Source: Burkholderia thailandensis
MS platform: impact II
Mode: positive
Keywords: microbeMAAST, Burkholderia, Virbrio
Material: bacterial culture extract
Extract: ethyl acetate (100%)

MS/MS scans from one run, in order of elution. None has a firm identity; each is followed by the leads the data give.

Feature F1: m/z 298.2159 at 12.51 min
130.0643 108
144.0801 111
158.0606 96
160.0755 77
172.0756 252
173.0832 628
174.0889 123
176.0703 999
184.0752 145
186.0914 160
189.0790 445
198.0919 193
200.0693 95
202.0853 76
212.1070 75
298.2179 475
Composition C20H28NO+; not identified further. This scan alone may not settle the call.

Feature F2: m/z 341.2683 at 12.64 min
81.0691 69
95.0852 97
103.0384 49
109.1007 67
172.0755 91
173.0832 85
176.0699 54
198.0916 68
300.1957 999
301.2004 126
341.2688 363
Tentative composition C20H37O4+. The call may need more than this one scan. Some main peaks are unassigned, so the spectrum may be mixed.

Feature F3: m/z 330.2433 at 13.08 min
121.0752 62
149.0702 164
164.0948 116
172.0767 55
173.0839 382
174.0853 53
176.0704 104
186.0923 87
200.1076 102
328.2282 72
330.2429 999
Tentative composition C21H32NO2+. This scan alone may not settle the call.

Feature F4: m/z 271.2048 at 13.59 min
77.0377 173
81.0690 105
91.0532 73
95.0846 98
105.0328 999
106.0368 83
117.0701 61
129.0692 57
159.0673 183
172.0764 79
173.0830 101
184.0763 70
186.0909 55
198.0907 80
Ranked ion formulas (unconfirmed): C19H27O+ 0.77. Under C19H27O+: main product ions: 129.0692 C10H9+, 117.0701 C9H9+, 105.0328 C7H5O+, 95.0846 C7H11+, 91.0532 C7H7+, 81.0690 C6H9+, 77.0377 C6H5+.

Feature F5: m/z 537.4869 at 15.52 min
81.0695 146 C6H9+
83.0854 139 C6H11+
85.1003 94 C6H13+
95.0850 190 C7H11+
97.0645 95 C6H9O+
97.1006 190 C7H13+
109.1010 99 C8H13+
121.1002 193 C9H13+
125.0958 100 C8H13O+
135.1170 204 C10H15+
139.1120 110 C9H15O+
149.1323 128 C11H17+
157.1224 99 C9H17O2+
163.1484 111 C12H19+
167.1424 96 C11H19O+
233.2268 295
251.2371 969 C17H31O+
252.2410 207
269.2479 999
270.2516 181
300.1955 375
535.3042 177
Composition C34H65O4+; not identified further. Estimated probability 1.00.

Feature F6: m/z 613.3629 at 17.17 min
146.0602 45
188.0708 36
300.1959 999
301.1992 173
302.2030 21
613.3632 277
Ranked ion formulas (unconfirmed): C38H49N2O5+ 0.20.

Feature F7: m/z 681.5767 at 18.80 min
70.0645 182 C4H8N+
115.0862 999 C5H11N2O+
116.0703 225 C5H10NO2+
116.0882 56
133.0969 75 C5H13N2O2+
159.0764 47 C6H11N2O3+
237.2209 38
333.2903 53 C21H37N2O+
351.3012 92
352.2850 150 C24H36N2+•
353.2919 24
369.3113 47 C21H41N2O3+
681.5777 703 C40H77N2O6+ precursor
[M+H]+ of C40H76N2O6; a weak lead is CCCCCCCCCCCCCC(CC(=O)NC(CCCN)C(=O)O)OC(=O)CC(O)CCCCCCCC1CC1CCCCCC or something close to it. Estimated probability 0.53.
Possible structures for C40H76N2O6 [M+H]+ (probability): CCCCCCCCCCCCCC(CC(=O)NC(CCCN)C(=O)O)OC(=O)C(O)CCCCCCCCC1CC1CCCCCC 0.30 | CCCCCCCCCCCCCC(CC(=O)NC(CCCN)C(=O)O)OC(=O)CC(O)CCCCCCCC1CC1CCCCCC 0.30 | none of these 0.40

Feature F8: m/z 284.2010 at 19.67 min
144.0807 55 C10H10N+
173.0837 625 C11H11NO+•
174.0880 138
184.0767 101
186.0918 78
187.0960 53
198.0916 87 C13H12NO+ loss of C6H14
200.1082 61
284.2014 999 C19H26NO+ precursor
Tentative composition C19H26NO+. The call may need more than this one scan. Estimated probability 0.66.
Possible structures for C19H25NO [M+H]+ (probability): 3-methyl-2-[(E)-non-2-enyl]-1H-quinolin-4-one, CCCCCCC=CCc1[nH]c2ccccc2c(=O)c1C 0.30 | none of these 0.70

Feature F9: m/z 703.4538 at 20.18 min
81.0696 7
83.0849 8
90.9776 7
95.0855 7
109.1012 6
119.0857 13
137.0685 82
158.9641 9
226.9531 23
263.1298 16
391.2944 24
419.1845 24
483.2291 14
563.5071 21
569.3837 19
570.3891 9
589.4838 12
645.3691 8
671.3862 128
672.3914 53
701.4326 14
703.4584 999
Low-mass fragments fit 119.0857 C9H11+, 95.0855 C7H11+, 83.0849 C6H11+, 81.0696 C6H9+.

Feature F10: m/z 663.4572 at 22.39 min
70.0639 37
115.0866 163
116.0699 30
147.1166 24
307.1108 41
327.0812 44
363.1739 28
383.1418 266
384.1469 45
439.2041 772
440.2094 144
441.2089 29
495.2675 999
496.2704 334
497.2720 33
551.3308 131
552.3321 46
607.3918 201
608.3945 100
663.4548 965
Likely Tris(2,4-di-tert-butylphenyl)phosphate, CC(C)(C)c1ccc(OP(=O)(Oc2ccc(C(C)(C)C)cc2C(C)(C)C)Oc2ccc(C(C)(C)C)cc2C(C)(C)C)c(C(C)(C)C)c1 (C42H63O4P, [M+H]+).

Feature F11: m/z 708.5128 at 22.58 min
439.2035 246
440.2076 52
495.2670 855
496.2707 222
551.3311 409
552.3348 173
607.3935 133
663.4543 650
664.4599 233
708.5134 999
Neutral losses: C2H7N to 663.4543. Ranked ion formulas (unconfirmed): C51H66NO+ 0.29.
